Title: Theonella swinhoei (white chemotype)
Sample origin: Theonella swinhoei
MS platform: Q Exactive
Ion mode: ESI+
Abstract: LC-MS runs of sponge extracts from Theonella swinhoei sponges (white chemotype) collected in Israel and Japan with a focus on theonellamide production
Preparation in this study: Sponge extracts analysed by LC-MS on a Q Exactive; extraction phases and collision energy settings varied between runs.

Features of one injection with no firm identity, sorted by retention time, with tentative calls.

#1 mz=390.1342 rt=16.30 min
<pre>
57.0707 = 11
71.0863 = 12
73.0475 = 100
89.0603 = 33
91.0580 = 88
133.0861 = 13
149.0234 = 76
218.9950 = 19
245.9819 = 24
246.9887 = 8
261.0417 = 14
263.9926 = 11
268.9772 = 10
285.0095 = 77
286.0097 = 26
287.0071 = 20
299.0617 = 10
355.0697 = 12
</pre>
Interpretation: By mass alone: 133.0861 C6H13O3+, 89.0603 C4H9O2+, 71.0863 C5H11+.

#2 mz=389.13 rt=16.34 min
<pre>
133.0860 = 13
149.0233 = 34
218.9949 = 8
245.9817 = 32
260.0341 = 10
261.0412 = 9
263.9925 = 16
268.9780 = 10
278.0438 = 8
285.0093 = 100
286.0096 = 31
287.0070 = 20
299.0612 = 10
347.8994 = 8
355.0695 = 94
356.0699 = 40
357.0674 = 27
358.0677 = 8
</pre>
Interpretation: Reads as siloxane background ion. Confidence 0.95.

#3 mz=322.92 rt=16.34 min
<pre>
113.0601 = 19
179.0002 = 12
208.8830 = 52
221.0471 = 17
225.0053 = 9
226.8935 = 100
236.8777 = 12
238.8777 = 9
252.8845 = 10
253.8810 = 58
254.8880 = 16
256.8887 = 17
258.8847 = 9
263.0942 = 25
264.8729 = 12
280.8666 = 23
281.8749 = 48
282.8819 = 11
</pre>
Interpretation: Reads as inorganic or metal-containing ion. Confidence 0.80.

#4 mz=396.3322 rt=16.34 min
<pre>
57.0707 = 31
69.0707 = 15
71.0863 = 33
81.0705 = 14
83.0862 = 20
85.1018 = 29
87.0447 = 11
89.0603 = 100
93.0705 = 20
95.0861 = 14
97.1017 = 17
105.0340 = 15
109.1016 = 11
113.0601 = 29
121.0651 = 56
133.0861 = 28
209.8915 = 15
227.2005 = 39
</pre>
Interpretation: By mass alone: 121.0651 C8H9O+, 113.0601 C6H9O2+, 89.0603 C4H9O2+, 85.1018 C6H13+, 71.0863 C5H11+.

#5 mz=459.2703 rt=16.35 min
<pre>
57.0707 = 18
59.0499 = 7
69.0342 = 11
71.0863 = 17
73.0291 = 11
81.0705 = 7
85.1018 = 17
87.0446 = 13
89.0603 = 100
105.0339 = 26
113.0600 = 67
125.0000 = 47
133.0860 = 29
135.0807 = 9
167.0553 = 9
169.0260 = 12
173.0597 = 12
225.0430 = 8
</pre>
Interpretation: By mass alone: 113.0600 C6H9O2+, 89.0603 C4H9O2+, 85.1018 C6H13+, 71.0863 C5H11+, 57.0707 C4H9+.

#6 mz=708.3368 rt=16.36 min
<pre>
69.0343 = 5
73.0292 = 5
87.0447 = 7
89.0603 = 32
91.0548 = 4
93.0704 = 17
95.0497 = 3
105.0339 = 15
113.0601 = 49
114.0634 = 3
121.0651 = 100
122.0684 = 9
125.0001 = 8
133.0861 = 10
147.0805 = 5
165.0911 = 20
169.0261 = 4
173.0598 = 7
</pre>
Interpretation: By mass alone: 133.0861 C6H13O3+, 121.0651 C8H9O+, 113.0601 C6H9O2+, 93.0704 C7H9+, 89.0603 C4H9O2+.

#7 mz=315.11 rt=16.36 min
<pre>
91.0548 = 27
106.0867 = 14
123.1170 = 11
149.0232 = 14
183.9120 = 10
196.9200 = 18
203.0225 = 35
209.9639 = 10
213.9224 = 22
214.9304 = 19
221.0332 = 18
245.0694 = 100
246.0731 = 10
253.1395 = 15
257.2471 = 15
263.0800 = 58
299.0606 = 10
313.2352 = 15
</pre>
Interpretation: By mass alone: 123.1170 C9H15+, 106.0867 C4H12NO2+, 91.0548 C7H7+.

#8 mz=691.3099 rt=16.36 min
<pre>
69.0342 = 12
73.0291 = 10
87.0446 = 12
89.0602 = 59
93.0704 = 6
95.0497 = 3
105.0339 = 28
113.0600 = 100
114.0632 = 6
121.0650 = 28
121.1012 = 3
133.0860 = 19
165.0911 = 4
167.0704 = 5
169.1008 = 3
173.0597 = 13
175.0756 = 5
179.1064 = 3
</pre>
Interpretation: By mass alone: 121.0650 C8H9O+, 113.0600 C6H9O2+, 89.0602 C4H9O2+, 87.0446 C4H7O2+, 69.0342 C4H5O+.

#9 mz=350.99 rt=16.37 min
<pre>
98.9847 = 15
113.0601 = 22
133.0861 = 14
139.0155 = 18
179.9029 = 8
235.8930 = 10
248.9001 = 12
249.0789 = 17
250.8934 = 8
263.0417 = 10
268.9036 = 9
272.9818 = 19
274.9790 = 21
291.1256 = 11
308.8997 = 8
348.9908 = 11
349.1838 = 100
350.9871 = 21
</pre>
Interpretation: By mass alone: 133.0861 C6H13O3+, 113.0601 C6H9O2+.

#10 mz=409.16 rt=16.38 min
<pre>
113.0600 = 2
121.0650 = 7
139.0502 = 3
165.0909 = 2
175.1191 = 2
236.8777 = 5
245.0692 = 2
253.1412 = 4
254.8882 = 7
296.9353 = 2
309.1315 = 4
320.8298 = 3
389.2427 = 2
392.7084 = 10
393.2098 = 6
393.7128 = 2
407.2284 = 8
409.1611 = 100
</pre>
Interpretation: By mass alone: 139.0502 C6H7N2O2+, 121.0650 C8H9O+, 113.0600 C6H9O2+.

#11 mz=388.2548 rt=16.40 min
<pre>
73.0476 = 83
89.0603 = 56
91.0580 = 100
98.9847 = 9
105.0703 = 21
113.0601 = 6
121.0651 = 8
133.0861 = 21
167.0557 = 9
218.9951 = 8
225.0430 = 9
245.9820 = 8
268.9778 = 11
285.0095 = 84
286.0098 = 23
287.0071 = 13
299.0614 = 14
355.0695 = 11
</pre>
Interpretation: By mass alone: 133.0861 C6H13O3+, 121.0651 C8H9O+, 113.0601 C6H9O2+, 105.0703 C8H9+, 89.0603 C4H9O2+.

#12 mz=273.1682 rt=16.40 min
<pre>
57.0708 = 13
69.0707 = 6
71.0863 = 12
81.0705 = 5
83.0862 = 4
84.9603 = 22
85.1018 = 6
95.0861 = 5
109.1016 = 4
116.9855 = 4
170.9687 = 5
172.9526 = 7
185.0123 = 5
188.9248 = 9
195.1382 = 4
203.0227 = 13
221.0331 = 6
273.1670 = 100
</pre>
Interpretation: By mass alone: 95.0861 C7H11+, 85.1018 C6H13+, 81.0705 C6H9+, 71.0863 C5H11+, 69.0707 C5H9+.

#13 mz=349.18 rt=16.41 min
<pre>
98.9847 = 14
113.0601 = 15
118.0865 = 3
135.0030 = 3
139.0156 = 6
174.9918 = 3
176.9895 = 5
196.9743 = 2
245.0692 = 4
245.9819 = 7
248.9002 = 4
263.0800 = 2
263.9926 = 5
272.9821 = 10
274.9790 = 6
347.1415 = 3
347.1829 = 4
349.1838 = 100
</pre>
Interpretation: By mass alone: 118.0865 C5H12NO2+, 113.0601 C6H9O2+.

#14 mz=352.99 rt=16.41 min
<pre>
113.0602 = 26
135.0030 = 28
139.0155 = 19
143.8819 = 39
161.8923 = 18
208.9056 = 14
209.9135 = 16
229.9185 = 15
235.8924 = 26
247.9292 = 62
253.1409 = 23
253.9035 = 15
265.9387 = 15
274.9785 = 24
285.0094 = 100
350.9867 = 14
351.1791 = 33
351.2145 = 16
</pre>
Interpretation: By mass alone: 113.0602 C6H9O2+.

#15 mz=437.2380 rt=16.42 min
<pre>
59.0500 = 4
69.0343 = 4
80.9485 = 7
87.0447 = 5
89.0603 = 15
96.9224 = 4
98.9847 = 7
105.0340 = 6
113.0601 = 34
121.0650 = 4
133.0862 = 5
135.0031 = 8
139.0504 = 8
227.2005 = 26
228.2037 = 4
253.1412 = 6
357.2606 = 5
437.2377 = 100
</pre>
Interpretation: By mass alone: 139.0504 C6H7N2O2+, 133.0862 C6H13O3+, 113.0601 C6H9O2+, 89.0603 C4H9O2+, 87.0447 C4H7O2+.

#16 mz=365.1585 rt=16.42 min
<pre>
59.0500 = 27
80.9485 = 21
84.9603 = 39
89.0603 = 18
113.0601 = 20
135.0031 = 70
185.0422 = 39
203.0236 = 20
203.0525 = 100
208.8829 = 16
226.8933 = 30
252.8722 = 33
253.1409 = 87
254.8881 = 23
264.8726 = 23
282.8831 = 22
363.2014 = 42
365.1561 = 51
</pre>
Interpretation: By mass alone: 113.0601 C6H9O2+, 89.0603 C4H9O2+, 59.0500 C3H7O+.

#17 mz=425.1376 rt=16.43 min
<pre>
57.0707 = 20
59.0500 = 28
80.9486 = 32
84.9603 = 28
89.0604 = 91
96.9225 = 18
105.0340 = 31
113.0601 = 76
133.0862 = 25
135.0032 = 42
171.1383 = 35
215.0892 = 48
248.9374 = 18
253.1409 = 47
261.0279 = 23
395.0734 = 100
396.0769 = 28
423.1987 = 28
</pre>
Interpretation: By mass alone: 133.0862 C6H13O3+, 113.0601 C6H9O2+, 89.0604 C4H9O2+.

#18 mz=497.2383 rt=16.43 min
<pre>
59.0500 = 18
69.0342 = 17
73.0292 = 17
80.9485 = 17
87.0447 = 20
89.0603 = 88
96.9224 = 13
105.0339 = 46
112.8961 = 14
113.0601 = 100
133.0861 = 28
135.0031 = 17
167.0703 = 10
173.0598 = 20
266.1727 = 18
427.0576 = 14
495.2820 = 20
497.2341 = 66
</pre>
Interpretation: By mass alone: 133.0861 C6H13O3+, 113.0601 C6H9O2+, 89.0603 C4H9O2+, 87.0447 C4H7O2+, 59.0500 C3H7O+.

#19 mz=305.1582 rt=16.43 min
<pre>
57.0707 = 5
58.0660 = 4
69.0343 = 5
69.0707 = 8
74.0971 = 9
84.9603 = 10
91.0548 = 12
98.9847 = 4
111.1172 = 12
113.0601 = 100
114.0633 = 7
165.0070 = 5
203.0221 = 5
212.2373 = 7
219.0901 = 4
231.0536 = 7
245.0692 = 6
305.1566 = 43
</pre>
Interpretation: By mass alone: 113.0601 C6H9O2+, 111.1172 C8H15+, 91.0548 C7H7+, 74.0971 C4H12N+, 69.0707 C5H9+.

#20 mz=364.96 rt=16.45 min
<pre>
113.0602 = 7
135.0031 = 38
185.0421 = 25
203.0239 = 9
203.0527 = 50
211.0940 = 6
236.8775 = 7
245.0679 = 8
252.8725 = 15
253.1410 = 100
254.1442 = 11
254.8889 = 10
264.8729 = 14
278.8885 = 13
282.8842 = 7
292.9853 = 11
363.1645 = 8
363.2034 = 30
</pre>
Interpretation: By mass alone: 113.0602 C6H9O2+.

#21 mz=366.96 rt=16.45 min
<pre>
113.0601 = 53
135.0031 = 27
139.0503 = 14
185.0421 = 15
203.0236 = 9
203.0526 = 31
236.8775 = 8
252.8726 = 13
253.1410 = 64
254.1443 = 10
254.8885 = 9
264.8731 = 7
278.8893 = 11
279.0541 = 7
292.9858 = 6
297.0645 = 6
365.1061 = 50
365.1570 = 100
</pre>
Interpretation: By mass alone: 139.0503 C6H7N2O2+, 113.0601 C6H9O2+.

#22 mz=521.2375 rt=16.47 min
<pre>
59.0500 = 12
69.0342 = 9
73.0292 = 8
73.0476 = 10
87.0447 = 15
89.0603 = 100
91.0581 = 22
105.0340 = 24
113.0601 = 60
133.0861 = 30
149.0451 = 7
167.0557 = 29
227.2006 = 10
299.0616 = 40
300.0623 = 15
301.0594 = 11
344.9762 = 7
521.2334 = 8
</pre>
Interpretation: By mass alone: 133.0861 C6H13O3+, 113.0601 C6H9O2+, 89.0603 C4H9O2+, 87.0447 C4H7O2+, 59.0500 C3H7O+.

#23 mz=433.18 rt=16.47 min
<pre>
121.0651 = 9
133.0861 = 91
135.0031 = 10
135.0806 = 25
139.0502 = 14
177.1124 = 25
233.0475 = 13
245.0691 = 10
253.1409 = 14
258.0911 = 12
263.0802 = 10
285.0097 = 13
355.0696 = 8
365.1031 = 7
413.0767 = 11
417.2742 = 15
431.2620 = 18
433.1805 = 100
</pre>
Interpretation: By mass alone: 139.0502 C6H7N2O2+, 135.0806 C9H11O+, 133.0861 C6H13O3+, 121.0651 C8H9O+.

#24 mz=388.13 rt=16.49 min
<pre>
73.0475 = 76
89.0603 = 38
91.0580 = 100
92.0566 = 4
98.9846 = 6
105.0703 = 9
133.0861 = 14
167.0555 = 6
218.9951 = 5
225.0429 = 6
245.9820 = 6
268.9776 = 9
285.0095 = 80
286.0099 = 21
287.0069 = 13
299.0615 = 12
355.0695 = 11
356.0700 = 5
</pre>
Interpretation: Reads as siloxane background ion. Confidence 0.95.

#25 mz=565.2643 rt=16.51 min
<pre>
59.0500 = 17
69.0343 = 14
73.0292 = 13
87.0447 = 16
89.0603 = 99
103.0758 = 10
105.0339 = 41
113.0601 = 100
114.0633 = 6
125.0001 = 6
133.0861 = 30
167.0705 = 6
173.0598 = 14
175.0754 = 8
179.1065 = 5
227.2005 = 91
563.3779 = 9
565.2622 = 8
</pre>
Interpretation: By mass alone: 133.0861 C6H13O3+, 113.0601 C6H9O2+, 89.0603 C4H9O2+, 87.0447 C4H7O2+, 59.0500 C3H7O+.
